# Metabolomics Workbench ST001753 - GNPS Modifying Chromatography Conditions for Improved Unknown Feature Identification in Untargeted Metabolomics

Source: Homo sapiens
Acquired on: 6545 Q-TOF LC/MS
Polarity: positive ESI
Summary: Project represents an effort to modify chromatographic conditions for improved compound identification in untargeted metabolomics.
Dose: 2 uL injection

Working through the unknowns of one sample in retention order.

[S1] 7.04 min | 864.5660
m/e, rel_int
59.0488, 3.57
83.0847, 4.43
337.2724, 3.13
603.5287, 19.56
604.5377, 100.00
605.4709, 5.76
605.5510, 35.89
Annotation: Best ion formula, uncertain: C45H84O13P+. What was isolated is the M+1 isotope of that ion.

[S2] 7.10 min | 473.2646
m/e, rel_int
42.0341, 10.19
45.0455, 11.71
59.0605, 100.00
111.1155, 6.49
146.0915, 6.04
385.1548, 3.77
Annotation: By mass alone: 59.0605 C2H7N2+, 42.0341 C2H4N+. No confident formula. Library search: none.

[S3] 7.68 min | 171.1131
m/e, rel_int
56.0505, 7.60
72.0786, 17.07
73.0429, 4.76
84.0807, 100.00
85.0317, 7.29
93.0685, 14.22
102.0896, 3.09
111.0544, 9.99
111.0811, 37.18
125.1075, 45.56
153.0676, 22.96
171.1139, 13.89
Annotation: C8H15N2O2+; most likely C8H14N2O2 as [M+H]+. No structure assigned. Class: Carboxylic acids and derivatives.
Peak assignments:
  84.0807 C5H10N+ loss of C3H5NO2
  111.0544 C5H7N2O+ loss of C3H8O
  111.0811 C7H11O+ loss of CH4N2O
  125.1075 C7H13N2+ loss of CH2O2
  171.1139 precursor
Possible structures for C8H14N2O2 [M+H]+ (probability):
  CC1=NCCCCC(C(=O)O)N1, p=0.37
  2-(2-cyanoethylamino)-3-methylbutanoic acid, CC(C)C(NCCC#N)C(=O)O, p=0.07
  other, p=0.56

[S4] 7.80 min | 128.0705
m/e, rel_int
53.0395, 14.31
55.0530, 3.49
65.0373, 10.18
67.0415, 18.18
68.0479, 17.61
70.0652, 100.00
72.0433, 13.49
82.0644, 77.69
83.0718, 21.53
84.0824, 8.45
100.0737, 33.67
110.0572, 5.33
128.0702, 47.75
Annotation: Ion formula C6H10NO2+; adduct and structure open. A better scan would help confirm this.
Peak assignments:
  53.0395 C4H5+ loss of C2H5NO2
  70.0652 C4H8N+ loss of C2H2O2
  82.0644 C5H8N+ loss of CH2O2
  128.0702 precursor

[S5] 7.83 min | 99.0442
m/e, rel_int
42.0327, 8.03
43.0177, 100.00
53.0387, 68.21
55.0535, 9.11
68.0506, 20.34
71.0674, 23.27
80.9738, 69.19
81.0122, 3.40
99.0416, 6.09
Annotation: C5H7O2+; most likely C5H6O2 as [M+H]+. No structure assigned.
Peak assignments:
  43.0177 C2H3O+ loss of C3H4O
  53.0387 C4H5+ loss of CH2O2
  55.0535 C4H7+ loss of CO2
Possible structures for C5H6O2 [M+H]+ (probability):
  1,3-Cyclopentanedione, O=C1CCC(=O)C1, p=0.15
  Furfuryl alcohol, OCc1ccco1, p=0.05
  prop-2-ynyl acetate, C#CCOC(C)=O, p=0.04
  pent-4-ynoic acid, C#CCCC(=O)O, p=0.04
  other, p=0.72

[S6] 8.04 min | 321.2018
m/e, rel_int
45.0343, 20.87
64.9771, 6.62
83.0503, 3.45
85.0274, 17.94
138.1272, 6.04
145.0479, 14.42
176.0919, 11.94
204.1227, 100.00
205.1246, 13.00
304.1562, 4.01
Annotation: By mass alone: 138.1272 C9H16N+. Formula candidates: C14H29N2O6+ 0.22. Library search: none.

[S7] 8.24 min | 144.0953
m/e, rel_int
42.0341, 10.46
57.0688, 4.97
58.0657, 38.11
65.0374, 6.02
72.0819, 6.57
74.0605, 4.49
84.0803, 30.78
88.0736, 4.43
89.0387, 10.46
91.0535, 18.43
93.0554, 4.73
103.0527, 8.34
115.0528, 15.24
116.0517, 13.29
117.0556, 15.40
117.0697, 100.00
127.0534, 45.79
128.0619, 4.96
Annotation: By mass alone: 89.0387 C7H5+. No confident formula. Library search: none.

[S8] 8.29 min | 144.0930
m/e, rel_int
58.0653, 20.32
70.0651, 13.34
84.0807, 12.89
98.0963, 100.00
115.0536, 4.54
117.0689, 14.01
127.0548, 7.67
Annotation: No confident formula. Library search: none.

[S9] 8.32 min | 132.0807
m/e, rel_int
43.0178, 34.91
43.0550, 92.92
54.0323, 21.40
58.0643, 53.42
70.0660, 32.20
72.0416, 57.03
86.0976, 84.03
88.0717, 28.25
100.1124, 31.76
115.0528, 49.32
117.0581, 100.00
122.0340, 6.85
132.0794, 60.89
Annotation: Ion formula C9H10N+; adduct and structure open.

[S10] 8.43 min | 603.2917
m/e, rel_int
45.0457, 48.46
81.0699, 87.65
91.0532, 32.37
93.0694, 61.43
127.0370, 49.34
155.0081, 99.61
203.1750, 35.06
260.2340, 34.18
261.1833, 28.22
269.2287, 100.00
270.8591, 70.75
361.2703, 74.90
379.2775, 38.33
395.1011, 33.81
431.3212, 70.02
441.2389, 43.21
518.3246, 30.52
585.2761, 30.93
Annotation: Neutral losses: C6H10O5 to 441.2389. By mass alone: 93.0694 C7H9+, 81.0699 C6H9+. No confident formula. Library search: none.

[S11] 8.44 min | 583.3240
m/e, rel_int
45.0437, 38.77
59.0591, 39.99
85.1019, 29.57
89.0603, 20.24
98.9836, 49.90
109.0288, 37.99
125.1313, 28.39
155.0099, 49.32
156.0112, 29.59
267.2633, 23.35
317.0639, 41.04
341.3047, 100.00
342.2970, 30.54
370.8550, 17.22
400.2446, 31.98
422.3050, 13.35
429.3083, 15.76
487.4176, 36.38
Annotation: Tentatively the lipid LPI 18:0 (C27H53O12P, [M+H-H2O]+).
Peak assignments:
  85.1019 C6H13+
  89.0603 C4H9O2+
  98.9836 H4O4P+
  109.0288 C6H5O2+
  155.0099 C3H8O5P+
  317.0639 C9H18O10P+
  341.3047 C21H41O3+
  400.2446 C21H36O7+•

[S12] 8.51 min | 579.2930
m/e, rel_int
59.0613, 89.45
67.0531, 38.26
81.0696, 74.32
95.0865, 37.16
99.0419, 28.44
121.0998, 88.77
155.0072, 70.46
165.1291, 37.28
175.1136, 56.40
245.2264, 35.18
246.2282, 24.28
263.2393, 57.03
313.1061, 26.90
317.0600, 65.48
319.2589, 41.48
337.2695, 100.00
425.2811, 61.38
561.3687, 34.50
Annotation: Best ion formula, uncertain: C32H44NaO8+.

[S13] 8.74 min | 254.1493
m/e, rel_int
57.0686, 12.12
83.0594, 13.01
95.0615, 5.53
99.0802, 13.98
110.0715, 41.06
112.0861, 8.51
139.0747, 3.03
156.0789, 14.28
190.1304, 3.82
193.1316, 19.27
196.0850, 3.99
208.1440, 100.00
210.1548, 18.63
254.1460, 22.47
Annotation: Likely 2-(hexanoylamino)-3-(1H-imidazol-5-yl)propanoic acid, CCCCCC(=O)NC(Cc1cnc[nH]1)C(=O)O or a close isomer (C12H19N3O3, [M+H]+). Class: Carboxylic acids and derivatives.
Peak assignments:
  83.0594 C4H7N2+
  99.0802 C6H11O+
  110.0715 C5H8N3+
  112.0861 C5H10N3+
  208.1440 C11H18N3O+ loss of CH2O2

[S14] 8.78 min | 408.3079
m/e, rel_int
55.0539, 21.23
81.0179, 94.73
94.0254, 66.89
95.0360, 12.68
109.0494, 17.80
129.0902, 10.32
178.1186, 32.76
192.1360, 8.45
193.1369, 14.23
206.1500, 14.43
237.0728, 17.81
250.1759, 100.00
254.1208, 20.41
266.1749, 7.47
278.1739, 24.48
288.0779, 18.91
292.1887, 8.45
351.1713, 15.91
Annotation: By mass alone: 109.0494 C3H9O4+, 55.0539 C4H7+. No confident formula. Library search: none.

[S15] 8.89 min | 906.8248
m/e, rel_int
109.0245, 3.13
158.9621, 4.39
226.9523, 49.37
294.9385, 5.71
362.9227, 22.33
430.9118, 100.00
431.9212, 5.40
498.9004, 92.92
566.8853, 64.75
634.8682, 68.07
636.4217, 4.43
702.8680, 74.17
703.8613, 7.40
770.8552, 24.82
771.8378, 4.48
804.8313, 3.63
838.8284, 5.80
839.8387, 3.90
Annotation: Probably not a sample metabolite as such: salt cluster ion, C13H13O26Na14+.

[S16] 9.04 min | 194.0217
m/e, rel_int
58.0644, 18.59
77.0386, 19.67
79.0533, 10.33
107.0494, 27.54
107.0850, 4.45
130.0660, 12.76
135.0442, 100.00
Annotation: No confident formula. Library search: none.

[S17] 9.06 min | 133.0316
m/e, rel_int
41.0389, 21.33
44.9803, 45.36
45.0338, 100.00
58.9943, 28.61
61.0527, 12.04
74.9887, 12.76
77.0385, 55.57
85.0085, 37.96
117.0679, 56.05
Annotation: Best ion formula, uncertain: C5H9O2S+.
Peak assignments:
  41.0389 C3H5+ loss of C2H4O2S
  44.9803 CHS+ loss of C4H8O2
  45.0338 C2H5O+ loss of C3H4OS
  58.9943 C2H3S+ loss of C3H6O2

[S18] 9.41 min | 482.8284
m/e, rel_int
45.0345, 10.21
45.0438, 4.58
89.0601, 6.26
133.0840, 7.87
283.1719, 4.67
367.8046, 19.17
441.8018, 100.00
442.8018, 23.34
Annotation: Reads as inorganic or metal-containing ion.

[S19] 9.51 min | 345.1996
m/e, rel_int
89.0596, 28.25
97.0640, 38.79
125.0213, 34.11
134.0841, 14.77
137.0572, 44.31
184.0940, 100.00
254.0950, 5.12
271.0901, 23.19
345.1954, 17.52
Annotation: [2M+Na]+ of C7H15NO3; best candidate, uncertain: Carnitine, C[N+](C)(C)CC(O)CC(=O)O. This ion alone may not settle the call.
Peak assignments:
  89.0596 C4H9O2+
  97.0640 C6H9O+
  125.0213 C4H6NaO3+
  134.0841 C8H10N2+•
  137.0572 C6H10NaO2+
  184.0940 C7H15NNaO3+
  345.1954 precursor

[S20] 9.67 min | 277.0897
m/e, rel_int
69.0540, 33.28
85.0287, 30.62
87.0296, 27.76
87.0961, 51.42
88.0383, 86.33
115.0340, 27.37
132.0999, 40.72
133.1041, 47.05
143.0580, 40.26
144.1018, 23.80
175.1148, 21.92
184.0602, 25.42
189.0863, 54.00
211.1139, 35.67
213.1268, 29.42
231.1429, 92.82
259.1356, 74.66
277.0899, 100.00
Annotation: By mass alone: 85.0287 C4H5O2+. No confident formula. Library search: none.

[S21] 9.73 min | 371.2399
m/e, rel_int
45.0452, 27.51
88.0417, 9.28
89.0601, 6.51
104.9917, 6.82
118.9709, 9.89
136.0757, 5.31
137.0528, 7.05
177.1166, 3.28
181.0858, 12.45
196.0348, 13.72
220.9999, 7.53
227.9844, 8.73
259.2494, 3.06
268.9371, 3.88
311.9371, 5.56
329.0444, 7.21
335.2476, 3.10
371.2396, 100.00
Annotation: By mass alone: 136.0757 C8H10NO+, 89.0601 C4H9O2+. No confident formula. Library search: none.

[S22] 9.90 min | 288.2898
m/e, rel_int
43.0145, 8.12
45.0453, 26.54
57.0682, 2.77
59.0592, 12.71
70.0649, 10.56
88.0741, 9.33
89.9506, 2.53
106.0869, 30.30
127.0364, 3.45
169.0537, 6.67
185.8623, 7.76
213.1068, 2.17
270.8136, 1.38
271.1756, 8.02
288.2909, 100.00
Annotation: Ion formula C17H38NO2+; adduct and structure open.

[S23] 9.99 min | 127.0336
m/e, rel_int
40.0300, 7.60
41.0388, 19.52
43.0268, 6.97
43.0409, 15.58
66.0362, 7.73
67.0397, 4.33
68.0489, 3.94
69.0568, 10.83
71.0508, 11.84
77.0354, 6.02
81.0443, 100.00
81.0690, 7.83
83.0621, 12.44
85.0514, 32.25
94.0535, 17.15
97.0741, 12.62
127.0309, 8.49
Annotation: By mass alone: 81.0443 C4H5N2+, 41.0388 C3H5+. No confident formula. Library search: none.

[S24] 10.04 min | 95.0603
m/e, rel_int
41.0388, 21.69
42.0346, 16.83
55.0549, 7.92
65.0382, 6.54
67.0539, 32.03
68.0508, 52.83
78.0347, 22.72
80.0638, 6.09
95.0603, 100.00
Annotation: C5H7N2+; most likely C5H6N2 as [M+H]+. No structure assigned.

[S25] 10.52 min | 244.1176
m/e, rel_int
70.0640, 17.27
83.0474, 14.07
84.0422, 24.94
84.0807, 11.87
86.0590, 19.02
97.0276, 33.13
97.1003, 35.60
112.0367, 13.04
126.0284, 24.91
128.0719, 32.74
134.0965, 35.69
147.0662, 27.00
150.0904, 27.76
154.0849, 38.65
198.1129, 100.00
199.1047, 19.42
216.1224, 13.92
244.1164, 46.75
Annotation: C11H18NO5+; most likely C11H17NO5 as [M+H]+. No structure assigned.
Peak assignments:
  84.0807 C5H10N+
  97.0276 C5H5O2+
  97.1003 C7H13+
  134.0965 C9H12N+
  150.0904 C9H12NO+ loss of C2H6O4
  198.1129 C10H16NO3+ loss of CH2O2
  216.1224 C10H18NO4+ loss of CO
  244.1164 precursor
